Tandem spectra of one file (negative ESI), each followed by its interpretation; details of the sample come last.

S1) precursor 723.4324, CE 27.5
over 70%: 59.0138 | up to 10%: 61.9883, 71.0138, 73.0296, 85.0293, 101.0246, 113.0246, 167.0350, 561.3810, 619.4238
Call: Likely formula C39H64O12 ([M-H]-, ion C39H63O12-).
Peak assignments: 59.0138: C2H3O2- | 71.0138: C3H3O2- | 85.0293: C4H5O2- | 101.0246: C4H5O3- | 561.3810: C33H53O7- | 619.4238: C36H59O8-

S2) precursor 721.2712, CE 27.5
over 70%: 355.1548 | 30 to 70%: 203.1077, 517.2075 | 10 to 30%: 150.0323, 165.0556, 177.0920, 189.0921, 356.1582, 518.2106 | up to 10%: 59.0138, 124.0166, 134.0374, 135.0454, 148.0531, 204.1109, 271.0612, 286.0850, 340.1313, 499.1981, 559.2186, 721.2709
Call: Ion formula probably C35H45O16-.

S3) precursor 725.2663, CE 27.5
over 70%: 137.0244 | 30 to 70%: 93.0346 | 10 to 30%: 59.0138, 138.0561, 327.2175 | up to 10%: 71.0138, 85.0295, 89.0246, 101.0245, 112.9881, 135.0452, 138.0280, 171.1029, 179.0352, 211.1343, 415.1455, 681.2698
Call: Ion formula probably C34H45O17-.
Peak assignments: 59.0138: C2H3O2- | 71.0138: C3H3O2- | 93.0346: C6H5O- | 112.9881: C4HO4- | 135.0452: C8H7O2- | 137.0244: C7H5O3- | 211.1343: C12H19O3-

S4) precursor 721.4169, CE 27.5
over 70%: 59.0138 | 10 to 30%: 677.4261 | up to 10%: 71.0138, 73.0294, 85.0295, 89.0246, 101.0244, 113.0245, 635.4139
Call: Likely formula C39H62O12 ([M-H]-, ion C39H61O12-).
Peak assignments: 59.0138: C2H3O2- | 71.0138: C3H3O2- | 101.0244: C4H5O3-

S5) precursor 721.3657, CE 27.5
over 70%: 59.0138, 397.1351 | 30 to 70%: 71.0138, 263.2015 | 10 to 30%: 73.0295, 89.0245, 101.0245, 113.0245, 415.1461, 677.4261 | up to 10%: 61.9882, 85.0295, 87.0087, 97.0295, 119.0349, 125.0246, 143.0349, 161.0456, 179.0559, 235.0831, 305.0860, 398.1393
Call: Ion formula probably C34H57O16-.
Peak assignments: 59.0138: C2H3O2- | 71.0138: C3H3O2- | 73.0295: C3H5O2- | 85.0295: C4H5O2- | 87.0087: C3H3O3- | 89.0245: C3H5O3- | 97.0295: C5H5O2- | 101.0245: C4H5O3- | 113.0245: C5H5O3- | 119.0349: C4H7O4- | 125.0246: C6H5O3- | 143.0349: C6H7O4- | 161.0456: C6H9O5- | 179.0559: C6H11O6- | 235.0831: C9H15O7- | 263.2015: C17H27O2- | 397.1351: C15H25O12- | 415.1461: C15H27O13-

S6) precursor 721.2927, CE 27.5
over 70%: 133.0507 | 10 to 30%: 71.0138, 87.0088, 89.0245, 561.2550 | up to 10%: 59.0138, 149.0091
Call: Low-mass fragments fit 133.0507 C5H9O4-, 89.0245 C3H5O3-, 87.0088 C3H3O3-, 71.0138 C3H3O2-, 59.0138 C2H3O2-.

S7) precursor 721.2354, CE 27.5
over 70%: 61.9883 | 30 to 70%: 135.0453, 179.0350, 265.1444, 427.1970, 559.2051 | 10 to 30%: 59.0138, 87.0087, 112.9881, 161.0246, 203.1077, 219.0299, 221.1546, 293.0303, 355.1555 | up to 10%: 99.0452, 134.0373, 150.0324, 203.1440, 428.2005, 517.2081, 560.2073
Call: Composition C34H41O17-; not identified further.
Peak assignments: 59.0138: C2H3O2- | 87.0087: C3H3O3- | 99.0452: C5H7O2- | 112.9881: C4HO4- | 135.0453: C8H7O2- | 161.0246: C9H5O3- | 179.0350: C9H7O4- | 203.1077: C13H15O2- | 203.1440: C14H19O- | 219.0299: C11H7O5- | 221.1546: C14H21O2- | 265.1444: C15H21O4- | 293.0303: C13H9O8- | 355.1555: C21H23O5- | 517.2081: C27H33O10- | 559.2051: C25H35O14-

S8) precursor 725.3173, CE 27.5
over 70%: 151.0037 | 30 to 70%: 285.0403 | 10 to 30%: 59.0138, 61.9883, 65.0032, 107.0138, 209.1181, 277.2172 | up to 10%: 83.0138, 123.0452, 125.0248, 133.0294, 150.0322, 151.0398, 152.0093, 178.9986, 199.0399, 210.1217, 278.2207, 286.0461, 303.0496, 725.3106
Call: Low-mass fragments fit 125.0248 C6H5O3-, 123.0452 C7H7O2-, 83.0138 C4H3O2-, 59.0138 C2H3O2-.

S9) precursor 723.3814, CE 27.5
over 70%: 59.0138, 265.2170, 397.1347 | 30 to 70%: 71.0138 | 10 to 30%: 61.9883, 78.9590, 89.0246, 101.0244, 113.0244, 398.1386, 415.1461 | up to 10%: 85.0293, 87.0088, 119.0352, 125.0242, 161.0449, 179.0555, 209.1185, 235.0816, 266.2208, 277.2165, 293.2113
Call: Composition C34H59O16-; not identified further.
Peak assignments: 59.0138: C2H3O2- | 71.0138: C3H3O2- | 85.0293: C4H5O2- | 87.0088: C3H3O3- | 89.0246: C3H5O3- | 101.0244: C4H5O3- | 113.0244: C5H5O3- | 119.0352: C4H7O4- | 125.0242: C6H5O3- | 209.1185: C12H17O3- | 265.2170: C17H29O2- | 415.1461: C15H27O13-

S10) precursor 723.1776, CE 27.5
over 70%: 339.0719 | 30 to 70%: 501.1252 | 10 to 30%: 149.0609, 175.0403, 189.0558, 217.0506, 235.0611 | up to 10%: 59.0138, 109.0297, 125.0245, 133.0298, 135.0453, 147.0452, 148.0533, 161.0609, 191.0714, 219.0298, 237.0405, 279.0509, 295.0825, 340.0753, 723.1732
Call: Ion formula probably C32H35O19-.
Peak assignments: 59.0138: C2H3O2- | 109.0297: C6H5O2- | 125.0245: C6H5O3- | 133.0298: C8H5O2- | 135.0453: C8H7O2- | 147.0452: C9H7O2- | 149.0609: C9H9O2- | 161.0609: C10H9O2- | 175.0403: C10H7O3- | 189.0558: C11H9O3- | 191.0714: C11H11O3- | 217.0506: C12H9O4- | 219.0298: C11H7O5- | 235.0611: C12H11O5- | 237.0405: C11H9O6- | 279.0509: C13H11O7- | 295.0825: C14H15O7- | 501.1252: C21H25O14- | 723.1732: C32H35O19- (precursor)

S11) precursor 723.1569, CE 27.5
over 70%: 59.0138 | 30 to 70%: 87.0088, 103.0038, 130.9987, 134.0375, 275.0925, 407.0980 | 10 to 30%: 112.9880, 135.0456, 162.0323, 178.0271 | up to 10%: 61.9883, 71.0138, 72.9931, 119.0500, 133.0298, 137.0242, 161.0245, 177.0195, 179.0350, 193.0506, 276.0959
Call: Ion formula probably C35H31O17-.
Peak assignments: 59.0138: C2H3O2- | 71.0138: C3H3O2- | 72.9931: C2HO3- | 87.0088: C3H3O3- | 103.0038: C3H3O4- | 112.9880: C4HO4- | 119.0500: C8H7O- | 130.9987: C4H3O5- | 133.0298: C8H5O2- | 134.0375: C8H6O2-• | 135.0456: C8H7O2- | 137.0242: C7H5O3- | 161.0245: C9H5O3- | 162.0323: C9H6O3-• | 177.0195: C9H5O4- | 178.0271: C9H6O4-• | 179.0350: C9H7O4- | 193.0506: C10H9O4- | 275.0925: C15H15O5-

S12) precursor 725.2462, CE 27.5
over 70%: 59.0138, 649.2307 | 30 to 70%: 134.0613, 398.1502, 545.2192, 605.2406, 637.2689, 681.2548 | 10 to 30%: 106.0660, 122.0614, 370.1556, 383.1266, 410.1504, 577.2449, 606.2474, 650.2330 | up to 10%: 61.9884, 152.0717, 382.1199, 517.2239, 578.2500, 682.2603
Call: Low-mass fragments fit 152.0717 C8H10NO2-, 122.0614 C7H8NO-, 59.0138 C2H3O2-.

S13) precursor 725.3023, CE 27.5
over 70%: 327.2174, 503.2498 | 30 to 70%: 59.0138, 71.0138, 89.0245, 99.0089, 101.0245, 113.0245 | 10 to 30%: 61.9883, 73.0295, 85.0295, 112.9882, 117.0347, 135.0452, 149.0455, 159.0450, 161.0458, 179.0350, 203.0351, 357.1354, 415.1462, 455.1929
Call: Ion formula probably C35H49O16-.
Peak assignments: 59.0138: C2H3O2- | 71.0138: C3H3O2- | 73.0295: C3H5O2- | 85.0295: C4H5O2- | 89.0245: C3H5O3- | 99.0089: C4H3O3- | 101.0245: C4H5O3- | 112.9882: C4HO4- | 113.0245: C5H5O3- | 117.0347: C8H5O- | 135.0452: C8H7O2- | 149.0455: C5H9O5- | 159.0450: C10H7O2- | 161.0458: C6H9O5- | 179.0350: C9H7O4- | 203.0351: C11H7O4- | 357.1354: C20H21O6- | 415.1462: C15H27O13- | 455.1929: C22H31O10- | 503.2498: C24H39O11-

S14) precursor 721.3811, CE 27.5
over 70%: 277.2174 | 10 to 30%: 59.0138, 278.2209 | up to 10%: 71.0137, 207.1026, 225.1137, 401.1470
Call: Ion formula probably C38H57O13-.
Structure candidates, most likely first: Arvenin II, CC(=O)OC(C)(C)CCC(=O)C(C)(O)C1C(O)CC2(C)C3CC=C4C(CC(OC5OC(CO)C(O)C(O)C5O)C(=O)C4(C)C)C3(C)C(=O)CC12C as [M-H]-, p=0.16 | Cimiracemoside a, CC(=O)OC1CC23CC24CCC(OC2OCC(O)C(O)C2O)C(C)(C)C4CC=C3C2(C)CC3OC4(O)C(OC(C)(C)C4O)C(C)C3C12C as [M+HCOO]-, p=0.03 | not listed, p=0.81
Peak assignments: 59.0138: C2H3O2- | 207.1026: C12H15O3- | 225.1137: C12H17O4- | 277.2174: C18H29O2- | 401.1470: C18H25O10-

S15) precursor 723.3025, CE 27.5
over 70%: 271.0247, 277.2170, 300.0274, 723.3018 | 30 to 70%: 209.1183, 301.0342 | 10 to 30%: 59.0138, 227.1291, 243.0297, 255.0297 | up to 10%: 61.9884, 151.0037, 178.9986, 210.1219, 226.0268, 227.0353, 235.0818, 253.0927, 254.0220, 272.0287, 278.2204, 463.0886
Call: [M-H]- of C39H48O13; probably CCC=CCC=CCC=CCCCCCCCC(=O)OCC1OC(Oc2c(-c3ccc(O)c(O)c3)oc3cc(O)cc(O)c3c2=O)C(O)C(O)C1O or a near isomer.
Structure candidates for C39H48O13 [M-H]-, most likely first: CCC=CCC=CCC=CCCCCCCCC(=O)OCC1OC(Oc2c(-c3ccc(O)c(O)c3)oc3cc(O)cc(O)c3c2=O)C(O)C(O)C1O, p=0.72 | not listed, p=0.28
Peak assignments: 59.0138: C2H3O2- | 209.1183: C12H17O3- | 227.0353: C13H7O4- | 227.1291: C12H19O4- | 243.0297: C13H7O5- | 253.0927: C9H17O8- | 300.0274: C15H8O7-• | 463.0886: C21H19O12- | 723.3018: C39H47O13- (precursor)

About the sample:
Organism listed for the study: Pterocarpus macrocarpus
Acquired on: Q Exactive
Data set: Reference metabolome of Pterocarpus macrocarpus, several tissues, redundant spectra removed
